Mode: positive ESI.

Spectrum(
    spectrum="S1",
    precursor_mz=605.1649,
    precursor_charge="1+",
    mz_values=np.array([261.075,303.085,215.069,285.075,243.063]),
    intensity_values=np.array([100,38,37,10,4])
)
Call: Ion formula probably C32H29O12+. Confidence 0.86. Eluted at 29.6 min.
Fragment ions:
215.069 C13H11O3+
243.063 C14H11O4+
261.075 C14H13O5+
285.075 C16H13O5+
303.085 C16H15O6+

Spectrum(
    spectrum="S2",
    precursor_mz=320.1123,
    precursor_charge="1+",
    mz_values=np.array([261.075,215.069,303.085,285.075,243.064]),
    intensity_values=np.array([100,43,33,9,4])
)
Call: Ion C16H18NO6+, likely [M+NH4]+ of C16H14O6; structure open. Confidence 0.86. Eluted at 29.6 min.
Fragment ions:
215.069 C13H11O3+
261.075 C14H13O5+ (C2H5NO lost)
285.075 C16H13O5+ (H2O + NH3 lost)
303.085 C16H15O6+ (NH3 lost)

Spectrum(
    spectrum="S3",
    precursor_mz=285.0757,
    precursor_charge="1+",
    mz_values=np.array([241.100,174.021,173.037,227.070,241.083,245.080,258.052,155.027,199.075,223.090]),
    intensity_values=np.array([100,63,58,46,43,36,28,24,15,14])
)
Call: Composition C16H13O5+; not identified further. This scan alone may not settle the call. Eluted at 29.7 min.

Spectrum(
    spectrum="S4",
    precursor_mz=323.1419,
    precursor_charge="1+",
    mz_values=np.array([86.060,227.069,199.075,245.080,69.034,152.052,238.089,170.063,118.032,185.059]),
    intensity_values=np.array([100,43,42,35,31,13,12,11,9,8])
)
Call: Ion C16H23N2O3S+, likely [M+H]+ of C16H22N2O3S; structure open. Confidence 0.86. Eluted at 29.8 min.
Fragment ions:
69.034 C4H5O+
86.060 C4H8NO+
118.032 C4H8NOS+
152.052 C8H10NS+
170.063 C8H12NOS+
185.059 C12H9O2+
199.075 C13H11O2+
238.089 C12H16NO2S+ (C4H7NO lost)

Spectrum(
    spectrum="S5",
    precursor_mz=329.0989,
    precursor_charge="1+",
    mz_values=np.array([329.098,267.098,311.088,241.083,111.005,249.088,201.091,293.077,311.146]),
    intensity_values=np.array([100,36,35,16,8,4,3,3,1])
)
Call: Ion C16H18NaO6+, likely [M+Na]+ of C16H18O6; structure open. Confidence 0.81. Eluted at 30.0 min.
Fragment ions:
111.005 C3H4NaO3+
201.091 C13H13O2+
241.083 C13H14NaO3+ (C3H4O3 lost)
249.088 C15H14NaO2+ (CH4O4 lost)
267.098 C15H16NaO3+ (CH2O3 lost)
311.088 C16H16NaO5+ (H2O lost)
329.098 precursor

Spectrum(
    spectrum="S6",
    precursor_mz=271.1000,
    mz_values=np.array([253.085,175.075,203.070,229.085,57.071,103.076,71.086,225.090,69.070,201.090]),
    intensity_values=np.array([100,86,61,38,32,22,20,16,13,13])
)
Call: Low-mass fragments fit 103.076 C5H11O2+, 71.086 C5H11+, 69.070 C5H9+. Eluted at 30.0 min.

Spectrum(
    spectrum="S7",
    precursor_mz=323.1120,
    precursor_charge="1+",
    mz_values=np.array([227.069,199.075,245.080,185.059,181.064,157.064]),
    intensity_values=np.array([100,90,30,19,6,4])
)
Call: Ion C16H19O7+, likely [M+H]+ of C16H18O7; structure open. Confidence 0.87. Eluted at 30.1 min.
Candidates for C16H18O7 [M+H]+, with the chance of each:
CC(=O)OC(CC(=O)O)CC1CC(=O)c2c(O)cccc2C1O (in silico), p=0.12
other, p=0.88
Fragment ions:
181.064 C13H9O+
185.059 C12H9O2+
199.075 C13H11O2+
227.069 C14H11O3+ (C2H8O4 lost)
245.080 C14H13O4+ (C2H6O3 lost)

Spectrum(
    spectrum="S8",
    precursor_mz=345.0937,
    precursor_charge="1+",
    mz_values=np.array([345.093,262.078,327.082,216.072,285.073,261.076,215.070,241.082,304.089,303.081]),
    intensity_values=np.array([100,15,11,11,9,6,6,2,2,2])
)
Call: Ion formula probably C16H18NaO7+. Confidence 0.54. Eluted at 30.2 min.
Fragment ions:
215.070 C13H11O3+
241.082 C13H14NaO3+
261.076 C14H13O5+ (C2H5NaO2 lost)
285.073 C14H14NaO5+ (C2H4O2 lost)
327.082 C16H16NaO6+ (H2O lost)
345.093 precursor

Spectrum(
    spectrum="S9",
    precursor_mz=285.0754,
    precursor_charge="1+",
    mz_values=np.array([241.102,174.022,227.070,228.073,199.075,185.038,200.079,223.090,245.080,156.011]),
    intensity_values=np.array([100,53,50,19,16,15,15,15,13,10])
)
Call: Ion formula probably C16H13O5+. Much of the strong signal is not assigned to this ion. Eluted at 30.3 min.

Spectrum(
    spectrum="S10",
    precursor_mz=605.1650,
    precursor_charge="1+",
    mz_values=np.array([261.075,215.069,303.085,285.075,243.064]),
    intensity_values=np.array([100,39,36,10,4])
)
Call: Ion formula probably C32H29O12+. Confidence 0.86. Eluted at 30.3 min.
Fragment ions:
215.069 C13H11O3+
261.075 C14H13O5+
285.075 C16H13O5+
303.085 C16H15O6+

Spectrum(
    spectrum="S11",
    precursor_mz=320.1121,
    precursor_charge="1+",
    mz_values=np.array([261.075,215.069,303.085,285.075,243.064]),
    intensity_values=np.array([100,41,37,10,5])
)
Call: Ion C16H18NO6+, likely [M+NH4]+ of C16H14O6; structure open. Confidence 0.86. Eluted at 30.5 min.
Fragment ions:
215.069 C13H11O3+
243.064 C14H11O4+ (C2H7NO2 lost)
261.075 C14H13O5+ (C2H5NO lost)
285.075 C16H13O5+ (H2O + NH3 lost)
303.085 C16H15O6+ (NH3 lost)

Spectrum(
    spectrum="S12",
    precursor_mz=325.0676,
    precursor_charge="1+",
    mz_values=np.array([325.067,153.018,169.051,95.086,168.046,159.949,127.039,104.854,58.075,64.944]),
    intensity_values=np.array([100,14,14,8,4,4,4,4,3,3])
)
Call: Composition C16H14NaO6+; not identified further. This ion alone may not settle the call. Eluted at 30.5 min.

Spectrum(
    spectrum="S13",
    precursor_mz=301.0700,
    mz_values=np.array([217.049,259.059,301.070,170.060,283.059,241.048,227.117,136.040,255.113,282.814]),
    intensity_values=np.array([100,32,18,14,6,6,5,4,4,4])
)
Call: Composition C16H13O6+; not identified further. This scan alone may not settle the call. Confidence 0.98. Eluted at 30.7 min.
Fragment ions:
217.049 C12H9O4+ (C4H4O2 lost)
241.048 C14H9O4+ (C2H4O2 lost)
259.059 C14H11O5+ (C2H2O lost)
283.059 C16H11O5+ (H2O lost)
301.070 precursor

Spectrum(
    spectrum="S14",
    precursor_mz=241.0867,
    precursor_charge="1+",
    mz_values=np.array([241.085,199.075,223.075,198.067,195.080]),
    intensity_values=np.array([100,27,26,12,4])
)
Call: Ion C15H13O3+, likely [M+H]+ of C15H12O3; structure open. Confidence 0.88. Eluted at 30.7 min.
Fragment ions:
195.080 C14H11O+ (CH2O2 lost)
198.067 C13H10O2+•
199.075 C13H11O2+ (C2H2O lost)
223.075 C15H11O2+ (H2O lost)
241.085 precursor

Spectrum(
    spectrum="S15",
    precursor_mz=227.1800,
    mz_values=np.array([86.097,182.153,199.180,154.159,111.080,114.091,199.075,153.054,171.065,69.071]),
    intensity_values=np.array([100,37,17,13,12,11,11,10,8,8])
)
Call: Low-mass fragments fit 69.071 C5H9+. Eluted at 30.8 min.

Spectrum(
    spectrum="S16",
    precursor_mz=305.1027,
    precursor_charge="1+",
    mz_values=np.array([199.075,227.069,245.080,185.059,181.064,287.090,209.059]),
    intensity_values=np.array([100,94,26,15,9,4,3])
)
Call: Ion C16H17O6+, likely [M+H]+ of C16H16O6; structure open. Confidence 0.86. Eluted at 30.9 min.
Fragment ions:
181.064 C13H9O+
185.059 C12H9O2+
199.075 C13H11O2+
227.069 C14H11O3+ (C2H6O3 lost)
245.080 C14H13O4+ (C2H4O2 lost)
287.090 C16H15O5+ (H2O lost)

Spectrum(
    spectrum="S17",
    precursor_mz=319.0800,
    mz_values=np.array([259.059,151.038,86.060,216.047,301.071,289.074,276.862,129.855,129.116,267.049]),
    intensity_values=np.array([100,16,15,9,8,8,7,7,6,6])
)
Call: Likely Octoketide 4b, Cc1cc(O)cc2c1C(=O)CC(O)(Cc1cc(=O)cc(O)o1)O2 or a close isomer (C16H14O7, [M+H]+). Confidence 0.83. Eluted at 31.0 min.
Candidates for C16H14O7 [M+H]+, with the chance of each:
Octoketide 4b, Cc1cc(O)cc2c1C(=O)CC(O)(Cc1cc(=O)cc(O)o1)O2, p=0.42
other, p=0.58
Fragment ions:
151.038 C8H7O3+
259.059 C14H11O5+ (C2H4O2 lost)
267.049 C12H11O7+ (C4H4 lost)
301.071 C16H13O6+ (H2O lost)

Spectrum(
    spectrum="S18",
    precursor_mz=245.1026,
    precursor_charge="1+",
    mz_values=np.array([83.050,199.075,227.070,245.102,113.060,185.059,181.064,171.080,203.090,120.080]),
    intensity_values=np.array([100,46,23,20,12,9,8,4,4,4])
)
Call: Composition C11H17O6+; not identified further. This scan alone may not settle the call. Confidence 0.91. Eluted at 31.0 min.
Fragment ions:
83.050 C5H7O+
113.060 C6H9O2+
203.090 C9H15O5+ (C2H2O lost)
245.102 precursor

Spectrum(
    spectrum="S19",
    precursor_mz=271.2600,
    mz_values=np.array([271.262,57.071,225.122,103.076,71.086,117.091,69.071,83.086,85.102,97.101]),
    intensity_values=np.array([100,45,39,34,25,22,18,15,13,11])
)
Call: Low-mass fragments fit 71.086 C5H11+, 69.071 C5H9+. Eluted at 31.1 min.

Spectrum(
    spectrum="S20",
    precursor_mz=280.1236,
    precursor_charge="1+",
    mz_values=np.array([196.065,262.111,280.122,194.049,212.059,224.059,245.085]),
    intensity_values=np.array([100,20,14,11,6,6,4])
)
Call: Ion formula probably C12H18N5OS+. Confidence 0.67. Eluted at 31.2 min.
Candidates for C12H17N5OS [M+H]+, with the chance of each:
CSc1nc(N(C)CC=C(C)CO)c2[nH]cnc2n1 (in silico), p=0.17
other, p=0.83
Fragment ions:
194.049 C7H8N5S+ (C5H10O lost)
196.065 C7H10N5S+ (C5H8O lost)
212.059 C7H10N5OS+ (C5H8 lost)
224.059 C8H10N5OS+ (C4H8 lost)
245.085 C12H13N4S+ (H2O + NH3 lost)
262.111 C12H16N5S+ (H2O lost)
280.122 precursor

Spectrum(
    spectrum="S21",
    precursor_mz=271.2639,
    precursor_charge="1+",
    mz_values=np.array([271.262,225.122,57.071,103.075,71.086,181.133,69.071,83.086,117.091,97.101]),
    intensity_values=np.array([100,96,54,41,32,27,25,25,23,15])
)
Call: Ion C17H35O2+, likely [M+H]+ of C17H34O2; structure open. Confidence 0.94. Eluted at 31.4 min.
Candidates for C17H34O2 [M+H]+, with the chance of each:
Methyl hexadecanoate, CCCCCCCCCCCCCCCC(=O)OC, p=0.37
other, p=0.63
Fragment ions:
57.071 C4H9+
69.071 C5H9+
71.086 C5H11+
83.086 C6H11+
97.101 C7H13+
103.075 C5H11O2+
117.091 C6H13O2+
271.262 precursor

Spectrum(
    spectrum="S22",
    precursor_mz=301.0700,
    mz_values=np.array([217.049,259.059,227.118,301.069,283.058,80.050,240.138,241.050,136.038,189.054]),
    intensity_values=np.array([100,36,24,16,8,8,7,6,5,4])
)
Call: Composition C16H13O6+; not identified further. This scan alone may not settle the call. Confidence 0.96. Eluted at 31.4 min.
Fragment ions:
189.054 C11H9O3+
217.049 C12H9O4+ (C4H4O2 lost)
241.050 C14H9O4+ (C2H4O2 lost)
259.059 C14H11O5+ (C2H2O lost)
301.069 precursor

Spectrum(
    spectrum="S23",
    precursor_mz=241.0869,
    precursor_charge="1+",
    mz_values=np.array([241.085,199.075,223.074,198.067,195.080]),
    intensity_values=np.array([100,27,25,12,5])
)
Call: Ion C15H13O3+, likely [M+H]+ of C15H12O3; structure open. Confidence 0.88. Eluted at 31.5 min.
Fragment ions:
195.080 C14H11O+ (CH2O2 lost)
198.067 C13H10O2+•
199.075 C13H11O2+ (C2H2O lost)
223.074 C15H11O2+ (H2O lost)
241.085 precursor

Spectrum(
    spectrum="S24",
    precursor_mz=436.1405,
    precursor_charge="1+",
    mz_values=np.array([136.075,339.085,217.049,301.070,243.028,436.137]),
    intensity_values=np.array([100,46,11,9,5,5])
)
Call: Ranked ion formulas (unconfirmed): C24H22NO7+, score 0.82. Under C24H22NO7+: peaks explained: 339.085 C19H15O6+, 301.070 C16H13O6+, 243.028 C13H7O5+, 217.049 C12H9O4+, 136.075 C8H10NO+. Eluted at 31.8 min.

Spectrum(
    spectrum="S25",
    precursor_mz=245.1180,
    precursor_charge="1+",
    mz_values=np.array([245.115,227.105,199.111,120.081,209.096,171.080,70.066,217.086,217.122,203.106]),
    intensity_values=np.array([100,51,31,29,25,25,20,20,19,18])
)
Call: Mass differences fit CO to 217.122, C2H4 to 217.086, 2 H2O to 209.096, CH2O2 to 199.111. Low-mass fragments fit 120.081 C8H10N+, 70.066 C4H8N+. Possible markers: 120.081 (phenylalanine immonium), 70.066 (proline immonium). Eluted at 32.0 min.

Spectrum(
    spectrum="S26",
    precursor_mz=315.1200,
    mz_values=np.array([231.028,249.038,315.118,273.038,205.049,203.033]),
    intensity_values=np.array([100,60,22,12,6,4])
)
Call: Composition C16H20NaO5+; not identified further. This ion alone may not settle the call. Eluted at 32.0 min.

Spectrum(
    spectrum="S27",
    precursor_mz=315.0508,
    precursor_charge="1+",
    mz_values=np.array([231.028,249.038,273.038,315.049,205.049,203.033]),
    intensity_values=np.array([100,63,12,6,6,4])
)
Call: Ion formula probably C16H11O7+. Confidence 0.87. Eluted at 32.2 min.
Candidates, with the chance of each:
Cc1c2c(cc(O)c1-c1cc(O)cc(=O)o1)C(=O)C(=O)C=C2O as [M+H]+, p=0.14
(4,6-diacetyloxy-5,8-dioxonaphthalen-1-yl) acetate, CC(=O)OC1=CC(=O)c2c(OC(C)=O)ccc(OC(C)=O)c2C1=O as [M+H-H2O]+, p=0.09
other, p=0.77
Fragment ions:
231.028 C12H7O5+ (C4H4O2 lost)
249.038 C12H9O6+ (C4H2O lost)
273.038 C14H9O6+ (C2H2O lost)
315.049 precursor

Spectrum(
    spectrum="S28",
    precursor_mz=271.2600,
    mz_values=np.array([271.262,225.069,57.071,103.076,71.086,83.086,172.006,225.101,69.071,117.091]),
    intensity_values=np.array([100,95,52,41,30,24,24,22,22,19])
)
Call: Low-mass fragments fit 71.086 C5H11+, 69.071 C5H9+. Eluted at 32.3 min.

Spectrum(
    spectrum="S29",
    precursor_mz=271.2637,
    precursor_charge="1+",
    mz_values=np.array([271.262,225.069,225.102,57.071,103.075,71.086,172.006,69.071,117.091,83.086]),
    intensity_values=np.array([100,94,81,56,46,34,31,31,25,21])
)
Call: Ion C17H35O2+, likely [M+H]+ of C17H34O2; structure open. Confidence 0.98. Eluted at 32.5 min.
Fragment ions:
57.071 C4H9+
69.071 C5H9+
71.086 C5H11+
83.086 C6H11+
103.075 C5H11O2+
117.091 C6H13O2+
271.262 precursor

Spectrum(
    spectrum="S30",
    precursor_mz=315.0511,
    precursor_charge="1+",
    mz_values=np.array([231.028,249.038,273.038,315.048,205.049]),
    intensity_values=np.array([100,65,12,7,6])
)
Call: Ion formula probably C16H11O7+. Confidence 0.87. Eluted at 32.6 min.
Candidates, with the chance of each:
Cc1c2c(cc(O)c1-c1cc(O)cc(=O)o1)C(=O)C(=O)C=C2O as [M+H]+, p=0.14
(4,6-diacetyloxy-5,8-dioxonaphthalen-1-yl) acetate, CC(=O)OC1=CC(=O)c2c(OC(C)=O)ccc(OC(C)=O)c2C1=O as [M+H-H2O]+, p=0.09
other, p=0.77
Fragment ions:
231.028 C12H7O5+ (C4H4O2 lost)
249.038 C12H9O6+ (C4H2O lost)
273.038 C14H9O6+ (C2H2O lost)
315.048 precursor

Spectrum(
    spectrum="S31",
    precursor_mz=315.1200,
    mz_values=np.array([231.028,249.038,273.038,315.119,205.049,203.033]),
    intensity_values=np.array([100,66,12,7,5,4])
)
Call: Composition C16H20NaO5+; not identified further. This ion alone may not settle the call. Eluted at 32.7 min.

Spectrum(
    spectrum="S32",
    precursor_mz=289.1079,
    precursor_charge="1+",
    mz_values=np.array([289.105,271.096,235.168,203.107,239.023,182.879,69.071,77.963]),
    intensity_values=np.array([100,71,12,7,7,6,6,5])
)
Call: Ion formula probably C16H17O5+. Confidence 0.76. Eluted at 32.7 min.
Candidates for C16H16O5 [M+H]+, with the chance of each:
COC1=CC(=O)c2c(cc3c(c2O)C(C)OC(C)C3)C1=O, p=0.07
COC1=CC(=O)c2cc3c(c(O)c2C1=O)C(C)OC(C)C3, p=0.04
other, p=0.89
Fragment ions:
69.071 C5H9+
203.107 C13H15O2+ (C3H2O3 lost)
271.096 C16H15O4+ (H2O lost)
289.105 precursor

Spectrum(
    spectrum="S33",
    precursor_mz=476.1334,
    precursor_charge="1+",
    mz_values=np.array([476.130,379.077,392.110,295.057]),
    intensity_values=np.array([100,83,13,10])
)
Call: Ranked ion formulas (unconfirmed): C24H23NNaO8+, score 0.15. Eluted at 32.9 min.

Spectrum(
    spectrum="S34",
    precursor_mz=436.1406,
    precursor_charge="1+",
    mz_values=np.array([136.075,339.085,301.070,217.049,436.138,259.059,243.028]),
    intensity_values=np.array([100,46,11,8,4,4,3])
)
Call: Ranked ion formulas (unconfirmed): C24H22NO7+, score 0.46. Eluted at 32.9 min.

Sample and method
Sample origin: Streptomyces coelicolor
Acquired on: Diones UltiMate 3000
Preparation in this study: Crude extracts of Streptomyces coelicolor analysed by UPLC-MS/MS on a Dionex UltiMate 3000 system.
Study: Streptomyces data August 2019
MassIVE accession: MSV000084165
